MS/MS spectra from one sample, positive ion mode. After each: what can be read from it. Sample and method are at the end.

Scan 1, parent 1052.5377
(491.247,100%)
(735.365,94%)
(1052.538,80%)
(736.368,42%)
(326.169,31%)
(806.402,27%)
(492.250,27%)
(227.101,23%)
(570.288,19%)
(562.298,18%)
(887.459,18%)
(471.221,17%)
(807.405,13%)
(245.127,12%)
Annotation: [M+H]+ of C55H73N9O12; a weak lead is CC(NC(=O)C(NC(=O)C(N)Cc1ccccc1)C(C)C)C(=O)N1CCCC1C(=O)NC(Cc1ccccc1)C(=O)N1CCCC1C(=O)NC(CCC(=O)O)C(=O)NC(C(=O)NC(Cc1ccccc1)C(=O)O)C(C)C or something close to it. Class: Carboxylic acids and derivatives. Confidence 0.67. tR 4.4 min.
Ranked candidates for C55H73N9O12 [M+H]+: CC(NC(=O)C(NC(=O)C(N)Cc1ccccc1)C(C)C)C(=O)N1CCCC1C(=O)NC(Cc1ccccc1)C(=O)N1CCCC1C(=O)NC(CCC(=O)O)C(=O)NC(C(=O)NC(Cc1ccccc1)C(=O)O)C(C)C 67%; not listed 33%

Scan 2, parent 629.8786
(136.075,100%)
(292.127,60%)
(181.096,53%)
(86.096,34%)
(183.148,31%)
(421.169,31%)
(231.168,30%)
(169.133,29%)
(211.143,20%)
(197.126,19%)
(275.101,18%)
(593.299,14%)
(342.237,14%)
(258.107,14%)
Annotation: By mass alone: 86.096 C5H12N+. Possible markers: 86.096 (leucine or isoleucine immonium). Formula: undetermined. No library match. tR 4.4 min.

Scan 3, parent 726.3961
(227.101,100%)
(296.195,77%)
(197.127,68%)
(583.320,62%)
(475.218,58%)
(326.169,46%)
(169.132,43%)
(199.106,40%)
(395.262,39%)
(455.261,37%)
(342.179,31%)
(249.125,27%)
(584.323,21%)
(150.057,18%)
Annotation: Formula: undetermined. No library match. tR 4.5 min.

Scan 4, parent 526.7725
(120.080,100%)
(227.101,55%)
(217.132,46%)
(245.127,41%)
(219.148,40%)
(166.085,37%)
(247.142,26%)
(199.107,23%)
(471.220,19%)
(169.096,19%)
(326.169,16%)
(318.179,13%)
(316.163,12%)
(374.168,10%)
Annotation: Formula: undetermined. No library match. tR 4.4 min.

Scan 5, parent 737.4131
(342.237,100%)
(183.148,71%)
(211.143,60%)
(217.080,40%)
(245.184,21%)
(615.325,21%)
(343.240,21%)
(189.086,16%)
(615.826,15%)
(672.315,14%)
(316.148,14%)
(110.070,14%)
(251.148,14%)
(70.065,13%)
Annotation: By mass alone: 70.065 C4H8N+. Formula: undetermined. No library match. tR 4.5 min.

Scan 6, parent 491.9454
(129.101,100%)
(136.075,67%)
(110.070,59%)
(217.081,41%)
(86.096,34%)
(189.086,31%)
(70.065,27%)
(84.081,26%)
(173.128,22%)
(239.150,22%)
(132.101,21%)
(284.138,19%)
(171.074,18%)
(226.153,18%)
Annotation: By mass alone: 86.096 C5H12N+, 84.081 C5H10N+, 70.065 C4H8N+. Possible markers: 86.096 (leucine or isoleucine immonium), 84.081 (lysine or pipecolate immonium), 70.065 (proline immonium). Formula: undetermined. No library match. tR 4.5 min.

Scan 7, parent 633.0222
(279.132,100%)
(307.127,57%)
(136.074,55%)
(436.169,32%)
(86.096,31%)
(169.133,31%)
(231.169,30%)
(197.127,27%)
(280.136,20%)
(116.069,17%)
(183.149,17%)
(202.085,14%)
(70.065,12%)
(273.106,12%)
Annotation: By mass alone: 116.069 C5H10NO2+, 86.096 C5H12N+, 70.065 C4H8N+. Possible markers: 86.096 (leucine or isoleucine immonium). Formula: undetermined. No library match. tR 4.6 min.

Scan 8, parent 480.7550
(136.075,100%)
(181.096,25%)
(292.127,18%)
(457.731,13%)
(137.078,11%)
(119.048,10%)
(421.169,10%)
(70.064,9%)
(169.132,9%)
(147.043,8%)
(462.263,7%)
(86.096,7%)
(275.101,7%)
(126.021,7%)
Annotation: By mass alone: 86.096 C5H12N+, 70.064 C4H8N+. Formula: undetermined. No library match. tR 4.4 min.

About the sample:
Source: Mus musculus
Mass spectrometer: impact
Run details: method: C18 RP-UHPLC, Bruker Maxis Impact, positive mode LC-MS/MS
